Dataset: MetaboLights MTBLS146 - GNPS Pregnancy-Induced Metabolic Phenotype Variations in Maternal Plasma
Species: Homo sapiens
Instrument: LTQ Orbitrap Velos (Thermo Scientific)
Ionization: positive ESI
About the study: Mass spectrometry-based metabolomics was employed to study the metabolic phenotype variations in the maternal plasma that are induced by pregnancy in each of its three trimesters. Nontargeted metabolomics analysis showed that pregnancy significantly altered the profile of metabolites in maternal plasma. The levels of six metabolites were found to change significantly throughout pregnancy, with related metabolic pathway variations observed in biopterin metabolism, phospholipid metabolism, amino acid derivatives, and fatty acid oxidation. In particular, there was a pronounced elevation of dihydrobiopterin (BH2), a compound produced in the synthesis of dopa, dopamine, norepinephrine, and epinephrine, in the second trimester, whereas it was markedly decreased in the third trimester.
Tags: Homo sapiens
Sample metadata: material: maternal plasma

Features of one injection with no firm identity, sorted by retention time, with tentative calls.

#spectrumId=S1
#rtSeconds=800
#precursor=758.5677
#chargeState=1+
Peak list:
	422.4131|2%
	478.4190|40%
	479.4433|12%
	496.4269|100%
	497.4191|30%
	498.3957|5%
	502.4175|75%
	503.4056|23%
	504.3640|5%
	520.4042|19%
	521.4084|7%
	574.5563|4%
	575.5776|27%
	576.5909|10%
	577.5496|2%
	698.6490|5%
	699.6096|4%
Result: Likely the lipid PC 34:2 (C42H80NO8P, [M+H]+). A better scan would help confirm this.

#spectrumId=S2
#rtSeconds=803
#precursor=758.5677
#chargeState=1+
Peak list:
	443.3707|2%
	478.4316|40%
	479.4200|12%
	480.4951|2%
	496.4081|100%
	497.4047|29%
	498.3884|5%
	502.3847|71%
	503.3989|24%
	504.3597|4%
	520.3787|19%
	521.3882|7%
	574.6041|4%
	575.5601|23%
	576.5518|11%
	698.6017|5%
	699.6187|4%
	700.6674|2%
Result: Tentatively the lipid PC 34:2 (C42H80NO8P, [M+H]+). A better scan would help confirm this.

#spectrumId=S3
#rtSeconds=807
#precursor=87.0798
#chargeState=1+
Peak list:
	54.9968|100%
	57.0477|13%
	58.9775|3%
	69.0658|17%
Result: Ion formula probably C5H11O+. A better scan would help confirm this. Much of the strong signal is not assigned to this ion.
